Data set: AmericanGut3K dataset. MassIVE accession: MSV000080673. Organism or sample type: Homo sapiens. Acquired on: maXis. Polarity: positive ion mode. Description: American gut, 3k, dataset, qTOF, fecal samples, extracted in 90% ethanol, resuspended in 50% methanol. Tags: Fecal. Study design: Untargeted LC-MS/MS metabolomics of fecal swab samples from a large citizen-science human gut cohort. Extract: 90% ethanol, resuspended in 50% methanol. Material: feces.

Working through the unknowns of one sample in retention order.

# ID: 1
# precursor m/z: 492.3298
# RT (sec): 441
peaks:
ion 133.0864: 9
ion 144.0813: 3
ion 177.1131: 2
ion 188.1039: 4
ion 210.1229: 3
ion 239.2380: 4 C16H31O+
ion 255.2310: 9 C16H31O2+
ion 256.2341: 2
ion 283.2632: 100 C18H35O2+
ion 284.2672: 22
ion 285.2638: 3
ion 373.2166: 3
ion 421.2474: 4
ion 435.3153: 3
END
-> Tentative composition C28H46NO6+. This scan alone may not settle the call. (p = 0.74)

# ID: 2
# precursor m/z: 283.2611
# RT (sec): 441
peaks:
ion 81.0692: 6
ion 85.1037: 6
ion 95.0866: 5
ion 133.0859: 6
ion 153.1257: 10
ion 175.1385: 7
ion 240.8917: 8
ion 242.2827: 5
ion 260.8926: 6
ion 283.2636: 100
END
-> Composition C18H35O2+; not identified further. This scan alone may not settle the call.

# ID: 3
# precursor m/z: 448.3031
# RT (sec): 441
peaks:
ion 81.0716: 6
ion 83.0854: 8 C6H11+
ion 85.1009: 14 C6H13+
ion 89.0565: 9
ion 95.0864: 8
ion 98.9850: 6
ion 144.0781: 5
ion 171.1366: 30 C10H19O2+
ion 232.0553: 5
ion 239.2339: 11
ion 255.2299: 18 C16H31O2+ (loss of C10H11NO3)
ion 256.2452: 5
ion 283.2634: 100 C18H35O2+ (loss of C8H7NO3)
ion 284.2649: 30
END
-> Tentative composition C26H42NO5+. This scan alone may not settle the call. (p = 0.85)
